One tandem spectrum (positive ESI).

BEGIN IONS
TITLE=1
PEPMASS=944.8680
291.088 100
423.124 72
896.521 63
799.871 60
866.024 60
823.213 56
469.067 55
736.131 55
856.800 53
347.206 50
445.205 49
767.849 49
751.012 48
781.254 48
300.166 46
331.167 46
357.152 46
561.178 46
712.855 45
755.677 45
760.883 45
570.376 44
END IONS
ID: Best ion formula, uncertain: C60H114NO6+. tR 151 s.

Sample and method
Organism or sample type: Homo sapiens
Mass spectrometer: maXis
Study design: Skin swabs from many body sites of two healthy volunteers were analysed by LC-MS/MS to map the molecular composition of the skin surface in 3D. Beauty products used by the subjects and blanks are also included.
Preparation in this study: Moist swabs (50% ethanol), extracted in ethanol-water (1:1); reverse-phase C18 LC, ESI positive, Bruker maXis Impact MS/MS.
Extract: ethanol-water (1:1)
Material: skin swab
Clinical group: healthy
Method: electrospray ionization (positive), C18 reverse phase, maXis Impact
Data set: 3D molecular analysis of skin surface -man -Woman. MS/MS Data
